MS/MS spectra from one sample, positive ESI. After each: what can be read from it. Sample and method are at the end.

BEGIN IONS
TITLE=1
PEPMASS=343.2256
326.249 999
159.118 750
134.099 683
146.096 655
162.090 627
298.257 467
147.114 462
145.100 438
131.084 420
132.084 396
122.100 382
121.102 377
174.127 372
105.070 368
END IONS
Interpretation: Composition C20H32NaO3+; not identified further. This ion alone may not settle the call. Retention 403 s.

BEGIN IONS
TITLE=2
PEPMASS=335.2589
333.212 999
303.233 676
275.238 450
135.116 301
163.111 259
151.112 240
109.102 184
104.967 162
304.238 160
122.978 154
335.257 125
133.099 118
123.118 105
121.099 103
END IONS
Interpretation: Ion C21H35O3+, likely [M+H]+ of C21H34O3; structure open. Estimated probability 0.80. Retention 405 s.
Peaks:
  123.118 = C9H15+
  135.116 = C10H15+
  151.112 = C10H15O+
  163.111 = C11H15O+
  275.238 = C19H31O+ loss of C2H4O2
  303.233 = C20H31O2+ loss of CH4O
  335.257 = C21H35O3+ precursor
Possible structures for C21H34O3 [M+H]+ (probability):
  C=C1CCC2C(CCC3C(C)(C(=O)OC)CCCC23C)C1CCO: 23%
  COC1(OC)CCC2(C)C(CCC3C4CCC(=O)C4(C)CCC32)C1: 5%
  C=C1CCC2C(C)(C(=O)OC)CCCC2(C)C1CCC(C)CC=O: 4%
  none of these: 68%

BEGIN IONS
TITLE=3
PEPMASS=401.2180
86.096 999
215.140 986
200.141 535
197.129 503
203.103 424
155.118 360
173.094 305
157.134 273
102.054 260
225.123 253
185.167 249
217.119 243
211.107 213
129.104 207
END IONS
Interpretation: Fragments with one fitting formula: 157.134 C8H17N2O+, 155.118 C8H15N2O+, 102.054 C4H8NO2+, 86.096 C5H12N+. No formula scored well. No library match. Retention 230 s.

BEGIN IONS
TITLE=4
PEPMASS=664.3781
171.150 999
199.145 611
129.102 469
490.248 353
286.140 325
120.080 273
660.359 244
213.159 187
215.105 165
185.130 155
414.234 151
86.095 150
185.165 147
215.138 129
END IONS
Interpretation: Fragments with one fitting formula: 171.150 C9H19N2O+. No formula scored well. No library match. Retention 264 s.

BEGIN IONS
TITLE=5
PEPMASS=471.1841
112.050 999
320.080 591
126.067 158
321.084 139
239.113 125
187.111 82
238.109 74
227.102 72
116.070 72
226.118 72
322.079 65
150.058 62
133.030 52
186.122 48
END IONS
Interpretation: Fragments with one fitting formula: 116.070 C5H10NO2+, 112.050 C4H6N3O+. No formula scored well. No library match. Retention 50 s.

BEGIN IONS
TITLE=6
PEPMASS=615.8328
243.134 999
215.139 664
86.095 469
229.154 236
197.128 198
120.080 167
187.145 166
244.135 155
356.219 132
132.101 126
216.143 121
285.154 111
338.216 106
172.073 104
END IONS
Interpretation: Fragments with one fitting formula: 120.080 C8H10N+. No formula scored well. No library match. Retention 256 s.

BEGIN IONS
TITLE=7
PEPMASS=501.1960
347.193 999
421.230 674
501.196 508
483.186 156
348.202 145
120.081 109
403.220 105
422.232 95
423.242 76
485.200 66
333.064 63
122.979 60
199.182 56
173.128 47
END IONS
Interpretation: Precursor loses HPO3 to 421.230. Fragments with one fitting formula: 120.081 C8H10N+. No formula scored well. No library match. Retention 283 s.

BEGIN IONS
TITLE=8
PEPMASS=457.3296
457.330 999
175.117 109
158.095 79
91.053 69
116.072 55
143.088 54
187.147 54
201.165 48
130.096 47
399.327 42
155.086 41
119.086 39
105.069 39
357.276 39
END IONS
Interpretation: Composition C27H46NaO4+; not identified further. This ion alone may not settle the call. Retention 341 s.

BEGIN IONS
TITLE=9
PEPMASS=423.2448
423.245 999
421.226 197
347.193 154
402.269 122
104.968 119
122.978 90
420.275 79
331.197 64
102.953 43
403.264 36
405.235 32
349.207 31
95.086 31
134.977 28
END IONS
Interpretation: Precursor loses H2O to 405.235. Fragments with one fitting formula: 95.086 C7H11+. No formula scored well. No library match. Retention 309 s.

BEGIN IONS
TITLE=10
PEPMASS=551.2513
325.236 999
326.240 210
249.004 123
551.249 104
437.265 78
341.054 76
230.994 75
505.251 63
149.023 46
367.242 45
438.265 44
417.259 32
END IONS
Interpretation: Probably SQMG 14:0, C23H44O11S, as [M+Na]+. Estimated probability 0.77. Retention 379 s.
Peaks:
  149.023 = C8H5O3+
  230.994 = C6H8NaO6S+
  341.054 = C11H17O10S+
  551.249 = C23H44NaO11S+ precursor

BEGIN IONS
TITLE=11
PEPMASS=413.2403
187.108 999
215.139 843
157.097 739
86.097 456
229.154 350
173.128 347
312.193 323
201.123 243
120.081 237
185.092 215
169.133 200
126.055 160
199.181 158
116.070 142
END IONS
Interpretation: Best ion formula, uncertain: C19H33N4O6+. Estimated probability 0.52. Retention 213 s.
Peaks:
  86.097 = C5H12N+
  116.070 = C5H10NO2+
  120.081 = C8H10N+
  126.055 = C6H8NO2+
  157.097 = C7H13N2O2+
  169.133 = C9H17N2O+
  173.128 = C8H17N2O2+
  185.092 = C8H13N2O3+
  187.108 = C8H15N2O3+
  199.181 = C11H23N2O+
  201.123 = C9H17N2O3+
  215.139 = C10H19N2O3+
  229.154 = C11H21N2O3+

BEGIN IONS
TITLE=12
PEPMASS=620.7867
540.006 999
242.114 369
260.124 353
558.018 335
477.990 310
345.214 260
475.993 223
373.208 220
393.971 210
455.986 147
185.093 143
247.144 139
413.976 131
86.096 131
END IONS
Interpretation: Fragments with one fitting formula: 86.096 C5H12N+. No formula scored well. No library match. Retention 235 s.

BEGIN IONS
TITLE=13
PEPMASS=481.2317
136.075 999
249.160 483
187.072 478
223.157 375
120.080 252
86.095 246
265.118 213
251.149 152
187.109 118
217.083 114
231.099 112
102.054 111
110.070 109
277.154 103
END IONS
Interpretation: Ion C22H33N4O8+, likely [M+H]+ of C22H32N4O8; structure open. Estimated probability 0.88. Retention 191 s.
Peaks:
  102.054 = C4H8NO2+
  110.070 = C5H8N3+
  120.080 = C8H10N+
  136.075 = C8H10NO+
  187.072 = C7H11N2O4+
  187.109 = C11H13N3+•
  217.083 = C8H13N2O5+
  223.157 = C13H21NO2+•
  231.099 = C12H13N3O2+•
  249.160 = C14H21N2O2+
  265.118 = C13H17N2O4+
  277.154 = C15H21N2O3+

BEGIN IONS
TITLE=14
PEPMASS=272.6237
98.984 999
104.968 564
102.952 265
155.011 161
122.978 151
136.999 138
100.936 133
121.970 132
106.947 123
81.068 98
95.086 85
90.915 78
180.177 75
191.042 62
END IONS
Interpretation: Reads as inorganic or metal-containing ion. Estimated probability 0.80. Retention 283 s.

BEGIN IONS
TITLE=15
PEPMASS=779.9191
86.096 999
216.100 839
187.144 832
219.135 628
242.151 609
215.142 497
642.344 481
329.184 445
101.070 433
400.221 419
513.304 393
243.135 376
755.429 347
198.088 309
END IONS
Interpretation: Fragments with one fitting formula: 101.070 C4H9N2O+, 86.096 C5H12N+. No formula scored well. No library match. Retention 265 s.

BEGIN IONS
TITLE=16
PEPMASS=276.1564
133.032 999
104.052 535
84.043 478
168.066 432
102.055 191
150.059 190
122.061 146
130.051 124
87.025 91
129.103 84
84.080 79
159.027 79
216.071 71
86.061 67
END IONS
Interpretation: Fragments with one fitting formula: 129.103 C6H13N2O+, 102.055 C4H8NO2+, 86.061 C4H8NO+, 84.080 C5H10N+. No formula scored well. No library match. Retention 85 s.

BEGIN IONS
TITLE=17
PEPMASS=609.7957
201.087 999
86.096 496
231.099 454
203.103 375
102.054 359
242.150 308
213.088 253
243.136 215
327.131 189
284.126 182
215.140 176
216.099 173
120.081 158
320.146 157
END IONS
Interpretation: Fragments with one fitting formula: 120.081 C8H10N+, 102.054 C4H8NO2+, 86.096 C5H12N+. No formula scored well. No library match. Retention 232 s.

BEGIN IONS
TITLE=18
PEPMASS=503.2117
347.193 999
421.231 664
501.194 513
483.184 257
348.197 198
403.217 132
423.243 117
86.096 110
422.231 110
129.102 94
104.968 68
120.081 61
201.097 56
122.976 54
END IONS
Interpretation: Precursor loses HPO3 to 423.243. Fragments with one fitting formula: 120.081 C8H10N+, 86.096 C5H12N+. No formula scored well. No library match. Retention 282 s.

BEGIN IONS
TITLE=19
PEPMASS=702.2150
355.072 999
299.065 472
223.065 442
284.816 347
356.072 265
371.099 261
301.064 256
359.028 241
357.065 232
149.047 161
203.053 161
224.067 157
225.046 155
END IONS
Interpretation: Reads as siloxane background ion. Estimated probability 0.95. Retention 587 s.

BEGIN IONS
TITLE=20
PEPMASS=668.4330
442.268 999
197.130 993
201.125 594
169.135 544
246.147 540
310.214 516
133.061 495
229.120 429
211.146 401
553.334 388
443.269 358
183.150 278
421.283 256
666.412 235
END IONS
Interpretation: No formula scored well. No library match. Retention 249 s.

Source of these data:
Species: Kyphosus hawaiiensis
Instrument: maXis
Preparation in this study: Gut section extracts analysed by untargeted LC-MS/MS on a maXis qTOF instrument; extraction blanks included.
Sample: material: gut (foregut or midgut); setting: farmed; treatment: Sargassum diet
Study: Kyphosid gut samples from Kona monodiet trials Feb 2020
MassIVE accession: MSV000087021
